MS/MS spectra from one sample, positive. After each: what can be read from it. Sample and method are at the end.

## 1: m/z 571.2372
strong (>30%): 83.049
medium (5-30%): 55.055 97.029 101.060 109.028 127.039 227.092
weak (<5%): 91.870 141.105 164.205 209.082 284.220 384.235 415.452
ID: Low-mass fragments fit 127.039 C6H7O3+, 109.028 C6H5O2+, 101.060 C5H9O2+, 97.029 C5H5O2+, 83.049 C5H7O+, 55.055 C4H7+. It comes off at 6.0 min.

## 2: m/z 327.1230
strong (>30%): 312.099 [C18H16O5+•] 327.123 [C19H19O5+ precursor]
medium (5-30%): 137.059 [C8H9O2+ loss of C11H10O3] 207.065 [C11H11O4+ loss of C8H8O] 277.088
weak (<5%): 50.053 132.821 177.055 [C10H9O3+ loss of C9H10O2] 191.001 278.211
ID: Best ion formula, uncertain: C19H19O5+. It comes off at 4.0 min.
Candidates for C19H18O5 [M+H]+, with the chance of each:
Eucalyptin, COc1ccc(-c2cc(=O)c3c(O)c(C)c(OC)c(C)c3o2)cc1 0.22
none of these 0.78

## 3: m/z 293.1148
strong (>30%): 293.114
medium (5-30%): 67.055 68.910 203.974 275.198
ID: Best ion formula, uncertain: C14H22KO4+. This ion alone may not settle the call. It comes off at 4.2 min.

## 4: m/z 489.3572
strong (>30%): 95.085 [C7H11+] 121.101 [C9H13+] 177.164 [C13H21+] 187.148 [C14H19+] 189.164 [C14H21+] 203.179 [C15H23+] 205.159 [C14H21O+] 425.341 [C29H45O2+ loss of CH2O2 + H2O] 489.358 [C30H49O5+ precursor]
medium (5-30%): 109.101 [C8H13+] 119.085 [C9H11+] 159.117 [C12H15+] 163.148 [C12H19+] 221.154 [C14H21O2+]
ID: Likely bayogenin, CC1(C)CCC2(C(=O)O)CCC3(C)C(=CCC4C5(C)CC(O)C(O)C(C)(CO)C5CCC43C)C2C1 or a close isomer (C30H48O5, [M+H]+). It comes off at 5.4 min.
Candidates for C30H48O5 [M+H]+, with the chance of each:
bayogenin, CC1(C)CCC2(C(=O)O)CCC3(C)C(=CCC4C5(C)CC(O)C(O)C(C)(CO)C5CCC43C)C2C1 0.13
Asiatic Acid, CC1CCC2(C(=O)O)CCC3(C)C(=CCC4C5(C)CC(O)C(O)C(C)(CO)C5CCC43C)C2C1C 0.13
none of these 0.74

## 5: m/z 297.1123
strong (>30%): 81.070 [C6H9+] 279.232 282.089 [C17H14O4+•] 297.112 [C18H17O4+ precursor]
medium (5-30%): 67.055 [C5H7+] 69.070 [C5H9+] 93.070 [C7H9+] 95.086 [C7H11+] 97.065 [C6H9O+] 109.101 121.101 123.117 139.112 261.221
ID: C18H17O4+; most likely C18H16O4 as [M+H]+. No structure assigned. It comes off at 5.7 min.

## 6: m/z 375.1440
strong (>30%): 181.049 [C9H9O4+ loss of C11H14O3] 221.081 [C12H13O4+ loss of C8H10O3]
medium (5-30%): 81.960 186.030 190.063 [C11H10O3+•] 193.085 206.820 207.065 [C11H11O4+ loss of C9H12O3] 375.145 [C20H23O7+ precursor]
weak (<5%): 51.008 [H3O3+]
ID: C20H23O7+; most likely C20H22O7 as [M+H]+. No structure assigned. It comes off at 5.5 min.
Candidates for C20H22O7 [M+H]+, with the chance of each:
COc1cc(OC)c2c(c1)OC(c1cc(OC)c(OC)c(OC)c1)CC2=O 0.13
Rubone, COc1cc(O)c(C(=O)C=Cc2cc(OC)c(OC)cc2OC)c(OC)c1 0.13
COc1cc(O)c(C(=O)C=Cc2cc(OC)c(OC)c(OC)c2)c(OC)c1 0.04
none of these 0.70

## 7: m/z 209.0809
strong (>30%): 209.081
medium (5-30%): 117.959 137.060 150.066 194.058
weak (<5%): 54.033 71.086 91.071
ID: Best ion formula, uncertain: C11H13O4+. It comes off at 6.9 min.

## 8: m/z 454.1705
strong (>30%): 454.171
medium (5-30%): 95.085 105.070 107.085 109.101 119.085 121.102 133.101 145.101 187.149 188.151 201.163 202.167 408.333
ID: Low-mass fragments fit 145.101 C11H13+, 133.101 C10H13+, 121.102 C9H13+, 119.085 C9H11+, 109.101 C8H13+, 107.085 C8H11+, 105.070 C8H9+, 95.085 C7H11+. It comes off at 5.6 min.

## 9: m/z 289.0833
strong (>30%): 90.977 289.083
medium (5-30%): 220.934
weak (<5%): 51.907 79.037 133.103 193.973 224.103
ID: Composition C17H14NaO3+; not identified further. This ion alone may not settle the call. Much of the strong signal is not assigned to this ion. It comes off at 4.6 min.

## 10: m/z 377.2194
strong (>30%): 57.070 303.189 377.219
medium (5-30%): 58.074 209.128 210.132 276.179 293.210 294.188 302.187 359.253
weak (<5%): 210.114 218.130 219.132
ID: Neutral losses: C2H5NO2 to 302.187. Low-mass fragments fit 57.070 C4H9+. It comes off at 5.3 min.

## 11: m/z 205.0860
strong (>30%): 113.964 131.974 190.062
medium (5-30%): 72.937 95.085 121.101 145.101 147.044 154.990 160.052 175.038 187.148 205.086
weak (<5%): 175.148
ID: Best ion formula, uncertain: C12H13O3+. This ion alone may not settle the call. Much of the strong signal is not assigned to this ion. It comes off at 5.5 min.

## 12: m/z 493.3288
strong (>30%): 493.329 [C30H46NaO4+ precursor]
medium (5-30%): 57.070 [C4H9+] 57.989 69.070 [C5H9+] 89.060 107.086 [C8H11+] 121.101 [C9H13+] 122.105 163.148 [C12H19+] 216.274 236.914 292.737 339.377
ID: Best ion formula, uncertain: C30H46NaO4+. It comes off at 6.2 min.

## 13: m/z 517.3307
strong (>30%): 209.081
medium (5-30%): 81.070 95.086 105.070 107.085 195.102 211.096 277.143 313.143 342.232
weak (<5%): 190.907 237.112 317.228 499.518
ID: Formula candidates: C34H45O4+ (score 0.65, explains 72%); C26H49N2O6S+ (score 0.32, explains 72%). The first would be C34H44O4 as [M+H]+. If C34H45O4+: fragments: 313.143 C19H21O4+, 277.143 C16H21O4+, 237.112 C13H17O4+, 211.096 C11H15O4+, 209.081 C11H13O4+, 195.102 C11H15O3+, 107.085 C8H11+, 105.070 C8H9+, 95.086 C7H11+, 81.070 C6H9+. It comes off at 9.0 min.

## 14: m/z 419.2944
strong (>30%): 119.086 [C9H11+] 145.102 [C11H13+] 185.133 [C14H17+] 199.148 [C15H19+] 376.260 419.295 [C29H39O2+ precursor]
medium (5-30%): 81.070 [C6H9+] 105.070 [C8H9+] 159.117 [C12H15+] 161.133 [C12H17+] 173.132 [C13H17+] 175.148 [C13H19+] 187.148 [C14H19+] 201.164 [C15H21+]
ID: Best ion formula, uncertain: C29H39O2+. It comes off at 5.3 min.

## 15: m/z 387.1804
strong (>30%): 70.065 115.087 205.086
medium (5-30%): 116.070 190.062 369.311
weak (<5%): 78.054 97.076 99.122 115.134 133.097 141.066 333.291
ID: Low-mass fragments fit 116.070 C5H10NO2+, 115.087 C5H11N2O+, 70.065 C4H8N+. Possible markers: 70.065 (proline immonium). It comes off at 5.5 min.

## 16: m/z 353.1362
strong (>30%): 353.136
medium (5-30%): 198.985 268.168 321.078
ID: Best ion formula, uncertain: C19H22NaO5+. This ion alone may not settle the call. It comes off at 4.3 min.

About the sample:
Source given for the study: environmental samples
MS platform: Q Exactive
Method: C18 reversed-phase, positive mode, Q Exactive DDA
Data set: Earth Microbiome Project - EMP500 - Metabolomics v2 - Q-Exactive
